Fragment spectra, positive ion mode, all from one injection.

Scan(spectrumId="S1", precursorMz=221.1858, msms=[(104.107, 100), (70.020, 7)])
Tentative composition C10H25N2O3+. Class: Carboxylic acids and derivatives.
Peaks:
  104.107: C5H14NO+

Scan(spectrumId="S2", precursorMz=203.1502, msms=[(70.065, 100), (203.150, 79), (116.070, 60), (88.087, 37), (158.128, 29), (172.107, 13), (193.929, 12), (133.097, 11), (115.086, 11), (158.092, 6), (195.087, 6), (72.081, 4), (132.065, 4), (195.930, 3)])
[M+H]+ of C8H18N4O2; best candidate, uncertain: Symmetric dimethylarginine, CN=C(NC)NCCCC(N)C(=O)O.
Peaks:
  203.150: precursor
  172.107: C7H14N3O2+ (CH5N lost)
  158.128: C7H16N3O+ (CH3NO lost)
  158.092: C6H12N3O2+ (C2H7N lost)
  133.097: C5H13N2O2+ (C3H6N2 lost)
  116.070: C5H10NO2+ (C3H9N3 lost)
  115.086: C5H11N2O+ (C3H8N2O lost)
  88.087: C3H10N3+
  70.065: C4H8N+
Possible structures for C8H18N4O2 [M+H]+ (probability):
  52% Symmetric dimethylarginine, CN=C(NC)NCCCC(N)C(=O)O
  12% N,N-dimethylarginine, [H]N=C(NCCCC(N)C(=O)O)N(C)C
  36% other

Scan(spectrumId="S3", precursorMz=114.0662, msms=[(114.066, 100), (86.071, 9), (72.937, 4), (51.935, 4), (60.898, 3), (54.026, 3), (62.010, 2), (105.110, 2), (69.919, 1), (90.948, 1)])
Likely formula C4H7N3O ([M+H]+, ion C4H8N3O+).

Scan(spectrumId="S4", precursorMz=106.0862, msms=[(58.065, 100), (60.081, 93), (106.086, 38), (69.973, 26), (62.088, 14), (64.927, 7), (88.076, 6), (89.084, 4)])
Tentative composition C4H12NO2+. This spectrum alone may not be enough to confirm it.
Peaks:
  106.086: precursor
  88.076: C4H10NO+ (H2O lost)
  60.081: C3H10N+ (CH2O2 lost)
  58.065: C3H8N+ (CH4O2 lost)
Possible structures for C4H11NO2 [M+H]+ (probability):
  35% 2-hydroxy-N,N-dimethylethanamine oxide, C[N+](C)([O-])CCO
  65% other

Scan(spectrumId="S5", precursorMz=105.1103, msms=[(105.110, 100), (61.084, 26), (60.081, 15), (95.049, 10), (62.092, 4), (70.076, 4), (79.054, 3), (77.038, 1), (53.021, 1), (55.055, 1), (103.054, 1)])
No formula scored well. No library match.

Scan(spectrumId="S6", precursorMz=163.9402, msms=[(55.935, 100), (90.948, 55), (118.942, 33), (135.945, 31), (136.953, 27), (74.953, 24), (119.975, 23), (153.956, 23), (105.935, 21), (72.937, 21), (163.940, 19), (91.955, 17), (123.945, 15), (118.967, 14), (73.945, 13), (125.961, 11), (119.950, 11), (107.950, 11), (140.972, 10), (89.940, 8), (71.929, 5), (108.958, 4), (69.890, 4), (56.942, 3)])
Likely inorganic or metal-containing ion.

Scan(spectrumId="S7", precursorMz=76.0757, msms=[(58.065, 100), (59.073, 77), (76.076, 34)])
[M+H]+ of C3H9NO, probably Trimethylamine N-oxide, C[N+](C)(C)[O-]. Class: Organonitrogen compounds.
Peaks:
  76.076: precursor
  58.065: C3H8N+ (H2O lost)
Possible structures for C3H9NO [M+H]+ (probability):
  77% Trimethylamine N-oxide, C[N+](C)(C)[O-]
  23% other

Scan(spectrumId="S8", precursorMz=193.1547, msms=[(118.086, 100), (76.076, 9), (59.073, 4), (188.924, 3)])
Tentative formulas, best first: C8H21N2O3+, score 0.71. The first would be C8H20N2O3 as [M+H]+. Assuming C8H21N2O3+: assigned ions: 118.086 C5H12NO2+, 76.076 C3H10NO+. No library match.
